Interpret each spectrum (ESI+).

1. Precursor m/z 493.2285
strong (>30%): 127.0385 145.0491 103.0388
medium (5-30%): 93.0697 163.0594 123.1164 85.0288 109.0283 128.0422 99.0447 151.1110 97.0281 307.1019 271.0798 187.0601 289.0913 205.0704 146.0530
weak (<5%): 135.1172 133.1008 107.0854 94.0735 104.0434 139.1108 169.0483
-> Ion C22H37O12+, likely [M+H]+ of C22H36O12; structure open. (p = 0.85). RT 3.4 min.
Peaks:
85.0288 C4H5O2+
93.0697 C7H9+
97.0281 C5H5O2+
99.0447 C5H7O2+
103.0388 C4H7O3+
109.0283 C6H5O2+
123.1164 C9H15+
127.0385 C6H7O3+
135.1172 C10H15+
145.0491 C6H9O4+
151.1110 C10H15O+
163.0594 C6H11O5+
187.0601 C8H11O5+
205.0704 C8H13O6+
289.0913 C12H17O8+
307.1019 C12H19O9+

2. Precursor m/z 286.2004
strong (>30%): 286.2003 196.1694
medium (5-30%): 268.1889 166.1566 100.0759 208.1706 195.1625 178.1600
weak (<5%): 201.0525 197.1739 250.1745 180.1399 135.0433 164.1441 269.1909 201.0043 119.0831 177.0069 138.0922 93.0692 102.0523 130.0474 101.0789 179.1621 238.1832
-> Neutral losses: H2O to 268.1889. By mass alone: 100.0759 C5H10NO+. RT 2.7 min.

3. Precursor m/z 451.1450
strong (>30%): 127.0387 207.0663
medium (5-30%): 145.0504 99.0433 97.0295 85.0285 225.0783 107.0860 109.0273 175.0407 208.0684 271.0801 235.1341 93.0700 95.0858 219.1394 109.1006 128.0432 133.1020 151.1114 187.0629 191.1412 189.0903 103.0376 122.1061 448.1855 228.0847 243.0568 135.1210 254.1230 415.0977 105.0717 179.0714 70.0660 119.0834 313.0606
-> Ion C18H27O13+, likely [M+H]+ of C18H26O13; structure open. (p = 0.80). RT 3.1 min.
Structure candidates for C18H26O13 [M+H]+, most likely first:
Cc1occc(=O)c1OC1OC(CO)C(OC2OC(CO)C(O)C(O)C2O)C(O)C1O 0.35
something else 0.65
Peaks:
85.0285 C4H5O2+
93.0700 C7H9+
95.0858 C7H11+
99.0433 C5H7O2+
107.0860 C8H11+
109.1006 C8H13+
127.0387 C6H7O3+
133.1020 C10H13+
151.1114 C10H15O+
189.0903 C12H13O2+
271.0801 C12H15O7+

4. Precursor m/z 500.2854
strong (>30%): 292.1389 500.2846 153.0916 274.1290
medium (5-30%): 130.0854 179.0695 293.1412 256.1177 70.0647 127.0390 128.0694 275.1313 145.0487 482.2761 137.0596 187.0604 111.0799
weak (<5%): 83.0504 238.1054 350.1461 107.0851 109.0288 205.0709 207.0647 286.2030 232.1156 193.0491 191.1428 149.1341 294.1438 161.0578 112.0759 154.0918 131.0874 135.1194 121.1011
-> By mass alone: 137.0596 C8H9O2+, 127.0390 C6H7O3+, 111.0799 C7H11O+, 70.0647 C4H8N+. RT 3.6 min.

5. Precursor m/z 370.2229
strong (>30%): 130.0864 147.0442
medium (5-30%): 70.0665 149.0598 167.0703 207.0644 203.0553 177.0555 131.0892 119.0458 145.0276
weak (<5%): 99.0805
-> Formula candidates: C19H32NO6+ (score 0.64, explains 63%). Assuming C19H32NO6+: peaks explained: 203.0553 C8H11O6+, 167.0703 C9H11O3+, 149.0598 C9H9O2+, 147.0442 C9H7O2+, 145.0276 C9H5O2+, 99.0805 C6H11O+. RT 2.5 min.

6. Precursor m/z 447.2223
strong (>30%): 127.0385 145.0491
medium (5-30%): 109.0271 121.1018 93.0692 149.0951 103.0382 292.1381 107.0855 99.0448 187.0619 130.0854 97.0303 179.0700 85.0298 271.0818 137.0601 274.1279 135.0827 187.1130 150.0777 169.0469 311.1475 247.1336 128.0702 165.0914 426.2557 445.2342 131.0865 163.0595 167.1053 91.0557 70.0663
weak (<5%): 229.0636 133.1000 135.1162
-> Ion C21H35O10+, likely [M+H]+ of C21H34O10; structure open. (p = 0.81). RT 3.7 min.
Peaks:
93.0692 C7H9+
99.0448 C5H7O2+
103.0382 C4H7O3+
107.0855 C8H11+
121.1018 C9H13+
127.0385 C6H7O3+
135.1162 C10H15+
137.0601 C8H9O2+
145.0491 C6H9O4+
149.0951 C10H13O+
163.0595 C6H11O5+
165.0914 C10H13O2+
179.0700 C10H11O3+
229.0636 C17H9O+
271.0818 C12H15O7+
311.1475 C16H23O6+

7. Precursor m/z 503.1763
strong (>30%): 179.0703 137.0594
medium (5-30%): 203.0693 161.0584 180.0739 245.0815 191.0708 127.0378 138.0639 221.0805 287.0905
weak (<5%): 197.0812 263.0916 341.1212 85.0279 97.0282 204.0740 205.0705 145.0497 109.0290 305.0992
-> Ion formula probably C22H31O13+. (p = 0.68). RT 2.8 min.
Peaks:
85.0279 C4H5O2+
127.0378 C6H7O3+
137.0594 C8H9O2+
179.0703 C10H11O3+
191.0708 C11H11O3+
197.0812 C10H13O4+
203.0693 C12H11O3+
221.0805 C12H13O4+
245.0815 C14H13O4+
263.0916 C14H15O5+

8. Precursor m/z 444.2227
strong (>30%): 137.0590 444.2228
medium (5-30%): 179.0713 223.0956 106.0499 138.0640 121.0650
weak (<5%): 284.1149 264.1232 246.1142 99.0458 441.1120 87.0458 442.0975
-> By mass alone: 121.0650 C8H9O+, 106.0499 C3H8NO3+. RT 2.5 min.

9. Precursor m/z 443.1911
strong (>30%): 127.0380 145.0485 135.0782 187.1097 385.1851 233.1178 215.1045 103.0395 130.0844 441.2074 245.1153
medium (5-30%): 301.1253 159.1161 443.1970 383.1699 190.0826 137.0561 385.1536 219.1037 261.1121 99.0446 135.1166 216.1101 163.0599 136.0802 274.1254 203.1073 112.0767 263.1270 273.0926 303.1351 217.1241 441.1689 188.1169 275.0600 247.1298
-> The ion is C21H31O10+. This scan alone may not settle the call. RT 3.3 min.

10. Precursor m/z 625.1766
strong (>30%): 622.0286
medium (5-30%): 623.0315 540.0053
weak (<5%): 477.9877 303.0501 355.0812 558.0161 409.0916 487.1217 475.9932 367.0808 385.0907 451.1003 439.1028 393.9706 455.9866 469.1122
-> The ion is C28H33O16+. Much of the strong signal is not assigned to this ion. RT 3.5 min.

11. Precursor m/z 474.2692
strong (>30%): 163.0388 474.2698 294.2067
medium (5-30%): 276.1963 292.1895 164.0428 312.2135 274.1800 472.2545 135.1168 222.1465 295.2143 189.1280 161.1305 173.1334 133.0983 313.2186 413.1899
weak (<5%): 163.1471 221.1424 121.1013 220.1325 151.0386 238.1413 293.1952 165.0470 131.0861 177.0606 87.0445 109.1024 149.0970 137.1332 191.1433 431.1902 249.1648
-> Neutral losses: C6H12O6 to 294.2067. By mass alone: 135.1168 C10H15+. RT 2.5 min.

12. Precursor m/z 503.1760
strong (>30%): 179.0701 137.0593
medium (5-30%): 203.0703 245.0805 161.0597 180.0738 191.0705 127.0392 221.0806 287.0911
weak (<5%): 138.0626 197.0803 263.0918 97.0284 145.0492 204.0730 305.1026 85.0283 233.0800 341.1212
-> Ion formula probably C22H31O13+. (p = 0.68). RT 3.0 min.
Peaks:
127.0392 C6H7O3+
137.0593 C8H9O2+
161.0597 C10H9O2+
179.0701 C10H11O3+
191.0705 C11H11O3+
197.0803 C10H13O4+
203.0703 C12H11O3+
221.0806 C12H13O4+
245.0805 C14H13O4+
263.0918 C14H15O5+

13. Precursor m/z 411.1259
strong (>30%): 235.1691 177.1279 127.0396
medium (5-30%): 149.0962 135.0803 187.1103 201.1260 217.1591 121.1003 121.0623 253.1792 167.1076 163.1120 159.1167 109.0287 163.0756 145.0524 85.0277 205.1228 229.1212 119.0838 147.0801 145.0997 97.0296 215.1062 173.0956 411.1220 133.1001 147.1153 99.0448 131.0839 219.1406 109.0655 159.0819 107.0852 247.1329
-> Ion formula probably C17H24NaO10+. (p = 0.57). RT 3.7 min.
Peaks:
85.0277 C4H5O2+
99.0448 C5H7O2+
107.0852 C8H11+
109.0287 C6H5O2+
109.0655 C7H9O+
121.0623 C6H10NaO+
121.1003 C9H13+
127.0396 C6H7O3+
133.1001 C10H13+
135.0803 C9H11O+
147.0801 C10H11O+
149.0962 C10H13O+
159.1167 C12H15+
163.0756 C10H11O2+
163.1120 C11H15O+
173.0956 C12H13O+
177.1279 C12H17O+
205.1228 C13H17O2+
215.1062 C14H15O2+
229.1212 C15H17O2+
247.1329 C15H19O3+
411.1220 C17H24NaO10+ (precursor)

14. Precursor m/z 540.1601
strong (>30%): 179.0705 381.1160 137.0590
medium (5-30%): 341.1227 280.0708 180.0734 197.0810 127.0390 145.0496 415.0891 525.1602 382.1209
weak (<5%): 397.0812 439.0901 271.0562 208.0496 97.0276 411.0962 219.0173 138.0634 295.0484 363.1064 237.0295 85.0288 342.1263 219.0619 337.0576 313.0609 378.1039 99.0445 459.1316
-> By mass alone: 145.0496 C6H9O4+, 127.0390 C6H7O3+. RT 2.8 min.

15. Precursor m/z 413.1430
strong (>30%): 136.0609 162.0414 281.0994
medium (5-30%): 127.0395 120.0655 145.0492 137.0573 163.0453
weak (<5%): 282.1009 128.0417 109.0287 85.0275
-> Likely N6-Threonylcarbamoyladenosine, CC(O)C(NC(=O)Nc1ncnc2c1ncn2C1OC(CO)C(O)C1O)C(=O)O (C15H20N6O8, [M+H]+). (p = 0.74). RT 2.5 min.
Structure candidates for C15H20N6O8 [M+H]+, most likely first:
N6-Threonylcarbamoyladenosine, CC(O)C(NC(=O)Nc1ncnc2c1ncn2C1OC(CO)C(O)C1O)C(=O)O 0.74
something else 0.26
Peaks:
120.0655 C4H10NO3+
127.0395 C6H7O3+
145.0492 C6H9O4+
162.0414 C6H4N5O+
281.0994 C10H13N6O4+

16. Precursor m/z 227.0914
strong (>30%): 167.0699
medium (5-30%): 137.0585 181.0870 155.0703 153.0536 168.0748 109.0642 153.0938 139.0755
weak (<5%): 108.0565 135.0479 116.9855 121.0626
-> Ion C11H15O5+, likely [M+H]+ of C11H14O5; structure open. (p = 0.88). RT 3.4 min.
Structure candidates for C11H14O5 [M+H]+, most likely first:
1-(2-hydroxy-4,6-dimethoxyphenyl)-2-methoxyethan-1-one, COCC(=O)c1c(O)cc(OC)cc1OC 0.13
something else 0.87
Peaks:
109.0642 C7H9O+
139.0755 C8H11O2+ (C3H4O3 lost)
153.0536 C8H9O3+ (C3H6O2 lost)
155.0703 C8H11O3+ (C3H4O2 lost)
167.0699 C9H11O3+ (C2H4O2 lost)

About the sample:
Source given for the study: food metagenome
Mass spectrometer: maXis
Preparation in this study: Standard ethanol extraction; C18 reversed-phase UHPLC; Bruker maXis Impact QTOF, positive polarity data-dependent LC-MS/MS.
Study design: Global FoodOmics survey of fruit and vegetable metabolomes from many different foods, extracted with ethanol and profiled by untargeted LC-MS/MS. Each food item is a separate sample, with blanks and a standard mix as controls.
Method: dilution 1x
Extract: ethanol
Material: polluted grapefruit outer skin, washed, unexposed to air
Dataset: GFOP - Food - Plate16 fruit/veg
